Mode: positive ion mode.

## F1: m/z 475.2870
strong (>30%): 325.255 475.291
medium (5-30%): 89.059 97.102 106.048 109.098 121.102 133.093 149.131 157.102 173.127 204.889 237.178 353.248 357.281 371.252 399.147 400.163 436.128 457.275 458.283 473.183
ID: Mass differences fit H2O to 457.275. By mass alone: 149.131 C11H17+, 97.102 C7H13+, 89.059 C4H9O2+. Commonly read as 89.059 (polyethylene glycol unit), though other structures fit. Observed at 262 s.

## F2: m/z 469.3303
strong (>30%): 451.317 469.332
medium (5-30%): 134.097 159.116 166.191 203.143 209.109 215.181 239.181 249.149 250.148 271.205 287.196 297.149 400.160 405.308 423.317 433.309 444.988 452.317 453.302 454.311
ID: C30H45O4+; most likely C30H44O4 as [M+H]+. No structure assigned. Observed at 263 s.

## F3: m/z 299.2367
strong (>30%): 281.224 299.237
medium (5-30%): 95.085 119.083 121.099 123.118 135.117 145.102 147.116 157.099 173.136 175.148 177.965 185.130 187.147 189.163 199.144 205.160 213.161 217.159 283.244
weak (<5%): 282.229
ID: The ion is C21H31O+. Observed at 266 s.

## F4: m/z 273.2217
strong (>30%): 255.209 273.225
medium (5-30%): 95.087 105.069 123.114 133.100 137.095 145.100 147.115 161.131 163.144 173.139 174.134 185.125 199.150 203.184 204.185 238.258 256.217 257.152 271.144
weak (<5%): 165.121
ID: Ranked ion formulas (unconfirmed): C19H29O+ 0.91. Assuming C19H29O+: fragment formulas: 255.209 C19H27+, 161.131 C12H17+, 145.100 C11H13+, 105.069 C8H9+. Observed at 266 s.

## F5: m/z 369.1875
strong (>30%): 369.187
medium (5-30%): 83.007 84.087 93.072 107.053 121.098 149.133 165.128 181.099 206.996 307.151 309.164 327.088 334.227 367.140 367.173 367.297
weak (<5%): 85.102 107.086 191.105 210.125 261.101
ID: By mass alone: 165.128 C11H17O+, 149.133 C11H17+, 107.086 C8H11+. Observed at 267 s.

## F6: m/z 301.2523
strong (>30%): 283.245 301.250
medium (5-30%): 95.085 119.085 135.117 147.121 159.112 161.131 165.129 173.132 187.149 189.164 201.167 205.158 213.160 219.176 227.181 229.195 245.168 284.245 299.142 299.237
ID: The ion is C21H33O+. Observed at 268 s.

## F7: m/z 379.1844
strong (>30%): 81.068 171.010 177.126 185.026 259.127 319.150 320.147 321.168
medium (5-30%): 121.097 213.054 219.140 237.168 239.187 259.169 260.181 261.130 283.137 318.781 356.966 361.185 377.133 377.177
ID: Unknown. Observed at 275 s.

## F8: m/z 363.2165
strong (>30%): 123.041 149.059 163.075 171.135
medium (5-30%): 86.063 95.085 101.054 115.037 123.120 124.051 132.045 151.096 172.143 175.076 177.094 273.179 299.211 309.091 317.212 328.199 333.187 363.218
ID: C21H31O5+; most likely C21H30O5 as [M+H]+. No structure assigned. Some main peaks are unassigned, so the spectrum may be mixed. Observed at 293 s.

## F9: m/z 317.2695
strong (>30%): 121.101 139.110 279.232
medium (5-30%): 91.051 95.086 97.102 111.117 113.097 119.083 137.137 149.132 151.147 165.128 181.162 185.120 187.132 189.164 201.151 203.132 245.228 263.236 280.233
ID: Ion formula probably C18H37O4+. Observed at 330 s.

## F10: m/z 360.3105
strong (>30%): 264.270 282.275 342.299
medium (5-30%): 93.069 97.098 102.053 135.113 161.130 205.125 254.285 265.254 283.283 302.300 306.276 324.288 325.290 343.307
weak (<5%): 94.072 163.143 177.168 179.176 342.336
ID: Mass differences fit H2O to 342.299. By mass alone: 93.069 C7H9+. Observed at 359 s.

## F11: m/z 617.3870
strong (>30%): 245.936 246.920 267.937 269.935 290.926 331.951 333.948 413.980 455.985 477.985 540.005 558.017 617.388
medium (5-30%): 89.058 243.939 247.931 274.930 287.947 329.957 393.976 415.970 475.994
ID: Ion formula probably C30H58NaO11+. The call may need more than this one scan. Some main peaks are unassigned, so the spectrum may be mixed. Observed at 360 s.

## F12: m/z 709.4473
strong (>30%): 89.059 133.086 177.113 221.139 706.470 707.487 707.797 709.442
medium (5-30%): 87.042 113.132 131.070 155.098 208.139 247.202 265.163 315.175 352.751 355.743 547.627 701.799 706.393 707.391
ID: By mass alone: 133.086 C6H13O3+, 131.070 C6H11O3+, 113.132 C8H17+. Commonly read as 133.086 (polyethylene glycol unit), though other structures fit. Observed at 404 s.

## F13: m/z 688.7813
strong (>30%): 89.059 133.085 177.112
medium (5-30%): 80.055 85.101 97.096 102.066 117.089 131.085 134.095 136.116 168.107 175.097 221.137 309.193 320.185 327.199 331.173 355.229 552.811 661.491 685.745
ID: By mass alone: 131.085 C10H11+, 102.066 C3H8N3O+, 85.101 C6H13+. Observed at 404 s.

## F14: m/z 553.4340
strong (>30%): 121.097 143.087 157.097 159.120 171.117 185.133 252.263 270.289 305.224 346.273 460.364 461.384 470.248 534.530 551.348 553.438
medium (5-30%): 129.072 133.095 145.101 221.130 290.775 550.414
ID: By mass alone: 145.101 C11H13+, 121.097 C4H13N2O2+. Observed at 590 s.

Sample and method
Organism or sample type: Homo sapiens
Mass spectrometer: maXis impact HD
Study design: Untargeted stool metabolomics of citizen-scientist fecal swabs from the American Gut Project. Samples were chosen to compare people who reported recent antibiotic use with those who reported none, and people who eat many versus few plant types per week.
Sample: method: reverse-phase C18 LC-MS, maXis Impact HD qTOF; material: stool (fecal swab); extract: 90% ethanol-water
Title: American Gut Phase 1 - Metabolomics
Accession: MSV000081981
